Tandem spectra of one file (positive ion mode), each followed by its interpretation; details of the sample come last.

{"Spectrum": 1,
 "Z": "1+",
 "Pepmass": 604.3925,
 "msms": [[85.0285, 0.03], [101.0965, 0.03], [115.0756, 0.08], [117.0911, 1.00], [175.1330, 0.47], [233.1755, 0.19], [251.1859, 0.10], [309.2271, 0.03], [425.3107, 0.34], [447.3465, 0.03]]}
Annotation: C27H58NO13+; most likely C27H54O13 as [M+NH4]+. No structure assigned. It comes off at 3.1 min.
Possible structures for C27H54O13 [M+NH4]+ (probability): CC(O)COC(C)COC(C)COC(C)COC(C)COC(C)COC(C)COC1OC(CO)C(O)C(O)C1O (in silico) (0.14); CC(CO)OCC(C)OCC(C)OCC(C)OCC(C)OCC(C)OCC(C)OC1OC(CO)C(O)C(O)C1O (in silico) (0.04); something else (0.82)
Peaks: m/z 115.0756 C6H11O2+; m/z 117.0911 C6H13O2+; m/z 175.1330 C9H19O3+; m/z 233.1755 C12H25O4+; m/z 251.1859 C12H27O5+; m/z 425.3107 C21H45O8+ (C6H13NO5 lost)

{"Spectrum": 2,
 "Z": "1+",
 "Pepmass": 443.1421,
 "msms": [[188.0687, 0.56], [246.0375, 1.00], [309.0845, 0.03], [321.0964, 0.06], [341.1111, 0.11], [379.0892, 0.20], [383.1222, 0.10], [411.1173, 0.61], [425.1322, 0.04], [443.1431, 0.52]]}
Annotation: Tentative composition C20H24N2NaO8+. This ion alone may not settle the call. It comes off at 2.8 min.
Peaks: m/z 188.0687 C9H11NNaO2+; m/z 246.0375 C10H9NNaO5+ (C10H15NO3 lost); m/z 321.0964 C16H17O7+ (C4H7N2NaO lost); m/z 341.1111 C16H18N2NaO5+ (C4H6O3 lost); m/z 383.1222 C18H20N2NaO6+ (C2H4O2 lost); m/z 411.1173 C19H20N2NaO7+ (CH4O lost); m/z 443.1431 precursor

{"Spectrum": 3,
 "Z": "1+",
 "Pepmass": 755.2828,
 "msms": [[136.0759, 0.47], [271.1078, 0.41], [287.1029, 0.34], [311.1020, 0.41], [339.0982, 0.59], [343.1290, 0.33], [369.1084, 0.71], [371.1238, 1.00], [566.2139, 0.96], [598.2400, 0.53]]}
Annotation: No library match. Tentative formulas, best first: C41H43N2O12+ 0.18. Low-mass fragments fit 136.0759 C8H10NO+. Often a marker: 136.0759 (tyrosine immonium); isomers are possible. It comes off at 2.9 min.

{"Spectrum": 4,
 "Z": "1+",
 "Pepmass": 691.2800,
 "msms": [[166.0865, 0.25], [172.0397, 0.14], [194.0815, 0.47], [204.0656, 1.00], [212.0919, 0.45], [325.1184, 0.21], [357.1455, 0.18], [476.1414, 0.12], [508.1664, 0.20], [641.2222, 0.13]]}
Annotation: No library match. Formula: undetermined. It comes off at 3.0 min.

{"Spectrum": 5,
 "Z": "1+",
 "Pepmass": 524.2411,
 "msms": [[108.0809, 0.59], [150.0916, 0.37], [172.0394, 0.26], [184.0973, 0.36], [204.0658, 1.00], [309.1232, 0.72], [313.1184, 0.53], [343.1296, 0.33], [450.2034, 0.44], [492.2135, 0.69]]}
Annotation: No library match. Formula: undetermined. Mass differences fit CH4O to 492.2135. Low-mass fragments fit 150.0916 C9H12NO+, 108.0809 C7H10N+. It comes off at 3.4 min.

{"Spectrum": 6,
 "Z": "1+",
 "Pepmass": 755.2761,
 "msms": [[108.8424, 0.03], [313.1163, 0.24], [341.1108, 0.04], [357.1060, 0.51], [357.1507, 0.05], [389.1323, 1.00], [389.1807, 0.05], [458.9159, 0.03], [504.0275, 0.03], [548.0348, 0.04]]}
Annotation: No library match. Tentative formulas, best first: C29H48N4O17P+ 0.37. It comes off at 1.9 min.

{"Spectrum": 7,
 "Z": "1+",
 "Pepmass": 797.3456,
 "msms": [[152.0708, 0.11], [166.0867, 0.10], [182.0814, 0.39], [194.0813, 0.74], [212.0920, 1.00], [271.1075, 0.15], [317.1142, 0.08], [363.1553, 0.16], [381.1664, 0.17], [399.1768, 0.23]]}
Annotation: Tentative composition C36H53N4O16+. It comes off at 1.7 min.
Peaks: m/z 152.0708 C8H10NO2+; m/z 166.0867 C9H12NO2+; m/z 182.0814 C9H12NO3+; m/z 194.0813 C10H12NO3+; m/z 212.0920 C10H14NO4+; m/z 271.1075 C15H15N2O3+; m/z 317.1142 C16H17N2O5+; m/z 363.1553 C18H23N2O6+; m/z 381.1664 C18H25N2O7+; m/z 399.1768 C18H27N2O8+

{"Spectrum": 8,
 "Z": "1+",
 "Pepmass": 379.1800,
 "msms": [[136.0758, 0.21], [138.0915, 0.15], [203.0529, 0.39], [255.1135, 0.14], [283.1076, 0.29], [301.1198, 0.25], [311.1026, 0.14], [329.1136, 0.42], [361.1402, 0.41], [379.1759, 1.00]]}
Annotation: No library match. Formula: undetermined. Low-mass fragments fit 138.0915 C8H12NO+, 136.0758 C8H10NO+. Often a marker: 136.0758 (tyrosine immonium); isomers are possible. It comes off at 2.4 min.

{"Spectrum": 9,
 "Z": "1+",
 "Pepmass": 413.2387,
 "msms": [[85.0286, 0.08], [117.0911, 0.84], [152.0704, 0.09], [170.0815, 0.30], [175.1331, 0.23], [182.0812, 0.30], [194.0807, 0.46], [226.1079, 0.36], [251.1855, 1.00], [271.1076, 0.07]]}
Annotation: Tentative composition C18H37O10+. This ion alone may not settle the call. It comes off at 2.2 min.
Peaks: m/z 85.0286 C4H5O2+; m/z 117.0911 C6H13O2+; m/z 175.1331 C9H19O3+; m/z 251.1855 C12H27O5+ (C6H10O5 lost)

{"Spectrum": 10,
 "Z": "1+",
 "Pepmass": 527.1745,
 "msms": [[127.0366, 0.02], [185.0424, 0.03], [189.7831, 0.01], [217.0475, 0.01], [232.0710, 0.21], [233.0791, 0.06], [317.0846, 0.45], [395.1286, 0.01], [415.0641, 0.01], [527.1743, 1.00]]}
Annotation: Tentatively COc1cc(C=CCO)cc(OC)c1OC1OC(CO)C(O)C(O)C1OC1OCC(O)(CO)C1O or a related isomer (C22H32O13, [M+Na]+). Class: Organooxygen compounds. It comes off at 1.8 min.
Possible structures for C22H32O13 [M+Na]+ (probability): COc1cc(C=CCO)cc(OC)c1OC1OC(CO)C(O)C(O)C1OC1OCC(O)(CO)C1O (0.19); Tinosinen, COc1cc(C=CCO)cc(OC)c1OC1OC(CO)C(O)C(OC2OCC(O)(CO)C2O)C1O (0.16); COc1cc(C=CCO)cc(OC)c1OC1OC(CO)C(O)C(OC2OCC(O)(OC)C2O)C1O (0.04); something else (0.61)
Peaks: m/z 127.0366 C4H8NaO3+; m/z 185.0424 C6H10NaO5+; m/z 232.0710 C11H13NaO4+•; m/z 233.0791 C11H14NaO4+; m/z 317.0846 C11H18NaO9+; m/z 527.1743 precursor

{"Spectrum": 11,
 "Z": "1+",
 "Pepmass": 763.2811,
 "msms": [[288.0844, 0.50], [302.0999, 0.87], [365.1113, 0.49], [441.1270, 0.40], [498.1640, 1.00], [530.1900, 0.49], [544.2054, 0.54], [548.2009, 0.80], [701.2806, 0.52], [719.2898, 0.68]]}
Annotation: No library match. Formula: undetermined. Mass differences fit CO2 to 719.2898. It comes off at 3.0 min.

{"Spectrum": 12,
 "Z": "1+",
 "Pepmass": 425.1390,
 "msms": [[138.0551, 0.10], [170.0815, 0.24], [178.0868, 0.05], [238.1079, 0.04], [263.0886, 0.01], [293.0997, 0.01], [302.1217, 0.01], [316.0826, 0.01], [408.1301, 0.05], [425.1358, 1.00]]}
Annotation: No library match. Tentative formulas, best first: C19H25N2O7S+ 0.23. Low-mass fragments fit 170.0815 C8H12NO3+, 138.0551 C7H8NO2+. It comes off at 1.9 min.

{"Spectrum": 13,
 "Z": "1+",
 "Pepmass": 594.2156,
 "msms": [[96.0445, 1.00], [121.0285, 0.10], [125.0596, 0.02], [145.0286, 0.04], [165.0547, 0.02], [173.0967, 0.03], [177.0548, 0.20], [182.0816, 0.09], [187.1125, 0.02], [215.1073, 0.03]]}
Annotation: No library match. Tentative formulas, best first: C23H36N3O15+ 0.22. Low-mass fragments fit 96.0445 C5H6NO+. It comes off at 3.0 min.

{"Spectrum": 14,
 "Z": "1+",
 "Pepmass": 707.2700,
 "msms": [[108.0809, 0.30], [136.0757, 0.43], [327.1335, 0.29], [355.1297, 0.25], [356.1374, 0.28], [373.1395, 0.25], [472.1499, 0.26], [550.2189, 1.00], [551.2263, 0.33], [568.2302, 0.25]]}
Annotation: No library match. Formula: undetermined. Low-mass fragments fit 136.0757 C8H10NO+, 108.0809 C7H10N+. Often a marker: 136.0757 (tyrosine immonium); isomers are possible. It comes off at 2.9 min.

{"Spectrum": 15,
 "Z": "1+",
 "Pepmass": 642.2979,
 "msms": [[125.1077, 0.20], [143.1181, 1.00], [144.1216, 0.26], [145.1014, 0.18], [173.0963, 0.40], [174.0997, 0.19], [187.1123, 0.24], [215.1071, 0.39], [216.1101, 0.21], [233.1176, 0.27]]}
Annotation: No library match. Formula: undetermined. Low-mass fragments fit 145.1014 C11H13+, 143.1181 C7H15N2O+, 125.1077 C7H13N2+. It comes off at 3.3 min.

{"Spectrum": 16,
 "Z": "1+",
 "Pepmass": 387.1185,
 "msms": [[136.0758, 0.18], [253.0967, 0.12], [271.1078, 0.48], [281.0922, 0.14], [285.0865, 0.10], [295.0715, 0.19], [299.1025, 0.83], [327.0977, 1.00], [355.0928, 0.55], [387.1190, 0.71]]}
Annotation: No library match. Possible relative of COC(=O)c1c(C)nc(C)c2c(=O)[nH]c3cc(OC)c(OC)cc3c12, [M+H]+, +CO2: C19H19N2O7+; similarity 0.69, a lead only. Tentative formulas, best first: C19H19N2O7+ 0.89. Top candidate: [M+H]+ of C19H18N2O7. If C19H19N2O7+: assigned ions: 355.0928 C18H15N2O6+, 327.0977 C17H15N2O5+, 299.1025 C16H15N2O4+, 295.0715 C16H11N2O4+, 285.0865 C15H13N2O4+, 281.0922 C16H13N2O3+, 271.1078 C15H15N2O3+, 253.0967 C15H13N2O2+, 136.0758 C8H10NO+. Mass differences fit CH4O to 355.0928, C2H4O2 to 327.0977. It comes off at 3.0 min.

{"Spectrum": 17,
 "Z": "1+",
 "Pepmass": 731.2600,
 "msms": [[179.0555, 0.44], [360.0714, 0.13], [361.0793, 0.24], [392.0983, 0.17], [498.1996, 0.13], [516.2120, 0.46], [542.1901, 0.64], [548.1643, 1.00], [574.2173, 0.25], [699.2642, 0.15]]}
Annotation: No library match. Formula: undetermined. It comes off at 3.0 min.

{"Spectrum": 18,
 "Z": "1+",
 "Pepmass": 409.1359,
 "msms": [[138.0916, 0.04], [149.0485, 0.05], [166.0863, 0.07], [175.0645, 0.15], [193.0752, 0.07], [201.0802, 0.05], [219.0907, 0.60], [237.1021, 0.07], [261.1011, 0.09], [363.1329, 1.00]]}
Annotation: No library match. Tentative formulas, best first: C20H20F3N2O4+ 0.20. It comes off at 2.2 min.

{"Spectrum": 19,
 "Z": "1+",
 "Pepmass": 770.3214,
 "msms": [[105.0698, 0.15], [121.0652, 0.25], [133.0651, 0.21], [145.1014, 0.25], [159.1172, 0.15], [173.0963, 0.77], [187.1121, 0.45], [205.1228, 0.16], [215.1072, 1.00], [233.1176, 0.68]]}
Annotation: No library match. Formula: undetermined. Low-mass fragments fit 159.1172 C12H15+, 145.1014 C11H13+, 121.0652 C8H9O+, 105.0698 C8H9+. It comes off at 3.3 min.

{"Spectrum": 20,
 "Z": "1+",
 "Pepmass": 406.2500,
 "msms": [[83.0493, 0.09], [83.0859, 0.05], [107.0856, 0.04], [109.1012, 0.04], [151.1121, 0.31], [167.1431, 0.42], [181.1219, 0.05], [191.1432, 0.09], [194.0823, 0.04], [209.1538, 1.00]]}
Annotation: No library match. Tentative formulas, best first: C25H32N3O2+ 0.25. Low-mass fragments fit 167.1431 C11H19O+, 151.1121 C10H15O+, 83.0493 C5H7O+. It comes off at 2.2 min.

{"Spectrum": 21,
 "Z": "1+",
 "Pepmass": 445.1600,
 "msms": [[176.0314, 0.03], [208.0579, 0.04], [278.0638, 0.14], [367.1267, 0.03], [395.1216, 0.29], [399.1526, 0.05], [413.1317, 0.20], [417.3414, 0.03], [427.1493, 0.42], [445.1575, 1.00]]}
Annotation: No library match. Tentative formulas, best first: C20H26N2NaO8+ 0.23. Mass differences fit H2O to 427.1493. It comes off at 2.4 min.

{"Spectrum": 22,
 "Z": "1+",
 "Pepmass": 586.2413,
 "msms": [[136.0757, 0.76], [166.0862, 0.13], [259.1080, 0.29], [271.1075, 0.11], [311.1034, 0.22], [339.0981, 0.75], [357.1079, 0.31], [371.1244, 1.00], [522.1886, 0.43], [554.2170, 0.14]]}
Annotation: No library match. Formula: undetermined. Low-mass fragments fit 136.0757 C8H10NO+. Often a marker: 136.0757 (tyrosine immonium); isomers are possible. It comes off at 2.8 min.

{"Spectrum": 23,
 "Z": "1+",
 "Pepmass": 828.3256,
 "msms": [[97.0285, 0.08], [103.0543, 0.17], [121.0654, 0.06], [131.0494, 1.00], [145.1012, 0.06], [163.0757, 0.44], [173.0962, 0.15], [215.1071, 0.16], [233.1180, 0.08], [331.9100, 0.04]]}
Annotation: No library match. Formula: undetermined. Low-mass fragments fit 145.1012 C11H13+, 121.0654 C8H9O+, 103.0543 C8H7+, 97.0285 C5H5O2+. It comes off at 3.2 min.

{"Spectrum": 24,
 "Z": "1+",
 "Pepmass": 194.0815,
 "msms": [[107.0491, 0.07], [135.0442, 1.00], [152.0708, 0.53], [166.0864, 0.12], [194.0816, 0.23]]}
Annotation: C10H12NO3+; most likely C10H11NO3 as [M+H]+. No structure assigned. It comes off at 1.4 min.
Possible structures for C10H11NO3 [M+H]+ (probability): N-acetyldopamine quinone methide, CC(=O)NCC=C1C=CC(=O)C(O)=C1 (0.14); N-acetyl-alpha-phenylglycine, CC(=O)NC(C(=O)O)c1ccccc1 (0.06); N-acetyldopamine quinone, CC(=O)NCCC1=CC(=O)C(=O)C=C1 (0.05); something else (0.75)
Peaks: m/z 107.0491 C7H7O+ (C3H5NO2 lost); m/z 135.0442 C8H7O2+ (C2H5NO lost); m/z 152.0708 C8H10NO2+ (C2H2O lost); m/z 166.0864 C9H12NO2+ (CO lost); m/z 194.0816 precursor

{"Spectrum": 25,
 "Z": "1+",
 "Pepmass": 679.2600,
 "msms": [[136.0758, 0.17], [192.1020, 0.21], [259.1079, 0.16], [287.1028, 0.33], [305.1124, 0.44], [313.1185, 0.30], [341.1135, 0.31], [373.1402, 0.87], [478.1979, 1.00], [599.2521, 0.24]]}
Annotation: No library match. Formula: undetermined. Low-mass fragments fit 136.0758 C8H10NO+. Often a marker: 136.0758 (tyrosine immonium); isomers are possible. It comes off at 3.0 min.

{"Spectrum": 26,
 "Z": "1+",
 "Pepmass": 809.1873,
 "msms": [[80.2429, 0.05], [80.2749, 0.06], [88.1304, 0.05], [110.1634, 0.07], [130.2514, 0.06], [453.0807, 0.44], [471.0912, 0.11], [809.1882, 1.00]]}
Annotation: Likely COc1cc(C=CC(=O)OCC2OC(OC3C(c4c(O)cc5oc(-c6ccc(O)c(O)c6)cc(=O)c5c4O)OC(CO)C(O)C3O)C(O)C(O)C2O)ccc1O or a close isomer (C37H38O19, [M+Na]+). Class: Flavonoids. This ion alone may not settle the call. It comes off at 2.5 min.

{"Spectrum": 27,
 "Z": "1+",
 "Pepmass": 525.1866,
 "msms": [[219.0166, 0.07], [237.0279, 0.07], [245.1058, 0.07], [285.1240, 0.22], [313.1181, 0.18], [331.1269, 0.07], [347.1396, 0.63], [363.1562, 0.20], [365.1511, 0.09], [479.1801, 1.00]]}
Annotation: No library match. Tentative formulas, best first: C27H29N2O9+ 0.68. Top candidate: [M+H]+ of C27H28N2O9. If C27H29N2O9+: peaks explained: 479.1801 C26H27N2O7+, 365.1511 C21H21N2O4+, 363.1562 C18H23N2O6+, 347.1396 C21H19N2O3+, 313.1181 C17H17N2O4+, 285.1240 C16H17N2O3+. Mass differences fit CH2O2 to 479.1801. It comes off at 2.1 min.

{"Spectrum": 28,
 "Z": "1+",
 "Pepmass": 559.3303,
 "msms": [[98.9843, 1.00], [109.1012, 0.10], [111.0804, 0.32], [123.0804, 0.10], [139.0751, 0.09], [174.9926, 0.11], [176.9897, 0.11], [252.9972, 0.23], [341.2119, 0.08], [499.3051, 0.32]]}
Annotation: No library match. Formula: undetermined. Low-mass fragments fit 123.0804 C8H11O+, 111.0804 C7H11O+, 109.1012 C8H13+. It comes off at 3.3 min.

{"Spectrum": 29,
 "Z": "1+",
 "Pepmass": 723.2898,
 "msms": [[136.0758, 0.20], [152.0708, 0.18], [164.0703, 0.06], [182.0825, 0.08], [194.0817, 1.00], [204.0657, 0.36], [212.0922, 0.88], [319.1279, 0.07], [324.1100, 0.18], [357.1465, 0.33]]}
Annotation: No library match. Formula: undetermined. Low-mass fragments fit 152.0708 C8H10NO2+, 136.0758 C8H10NO+. Often a marker: 136.0758 (tyrosine immonium); isomers are possible. It comes off at 2.0 min.

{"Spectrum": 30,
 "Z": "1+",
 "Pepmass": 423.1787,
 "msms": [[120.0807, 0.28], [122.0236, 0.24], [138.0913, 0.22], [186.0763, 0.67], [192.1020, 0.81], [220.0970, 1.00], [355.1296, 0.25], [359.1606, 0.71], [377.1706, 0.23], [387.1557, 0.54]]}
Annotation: Likely calcium adduct ion: CaC17H32N2O6Na+. It comes off at 2.4 min.

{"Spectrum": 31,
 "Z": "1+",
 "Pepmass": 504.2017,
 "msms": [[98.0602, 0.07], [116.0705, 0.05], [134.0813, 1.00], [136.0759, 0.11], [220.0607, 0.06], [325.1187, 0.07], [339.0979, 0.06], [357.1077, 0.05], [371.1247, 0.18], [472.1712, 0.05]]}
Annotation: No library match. Tentative formulas, best first: C21H34N3O9S+ 0.09. Low-mass fragments fit 136.0759 C8H10NO+, 134.0813 C5H12NO3+, 116.0705 C5H10NO2+, 98.0602 C5H8NO+. It comes off at 2.6 min.

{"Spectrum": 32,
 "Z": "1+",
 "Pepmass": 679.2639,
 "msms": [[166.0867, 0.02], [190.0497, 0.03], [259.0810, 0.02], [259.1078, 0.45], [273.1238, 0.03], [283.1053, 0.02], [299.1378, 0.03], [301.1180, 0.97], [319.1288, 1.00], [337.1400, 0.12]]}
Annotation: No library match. Tentative formulas, best first: C37H40N2NaO9+ 0.13. It comes off at 2.6 min.

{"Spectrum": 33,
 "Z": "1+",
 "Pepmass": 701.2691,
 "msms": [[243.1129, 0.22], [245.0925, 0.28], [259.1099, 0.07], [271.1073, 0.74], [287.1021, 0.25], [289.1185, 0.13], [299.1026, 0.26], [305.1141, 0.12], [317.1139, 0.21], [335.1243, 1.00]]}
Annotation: Tentative composition C32H45O17+. This ion alone may not settle the call. Much of the strong signal is not assigned to this ion. It comes off at 1.9 min.

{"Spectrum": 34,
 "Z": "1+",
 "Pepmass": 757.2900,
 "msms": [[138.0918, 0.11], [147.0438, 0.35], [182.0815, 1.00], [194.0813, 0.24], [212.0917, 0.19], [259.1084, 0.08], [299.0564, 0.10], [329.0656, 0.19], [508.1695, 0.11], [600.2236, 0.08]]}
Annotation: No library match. Formula: undetermined. Low-mass fragments fit 138.0918 C8H12NO+. It comes off at 2.8 min.

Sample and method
Sample origin: Cucumis melo
MS platform: q-exactive
Treatment: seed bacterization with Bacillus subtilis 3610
Material: leaf
Time: 45 days plant
Data set: Bacterized plants 2 - control and 3610
Keywords: Bacillus, melon
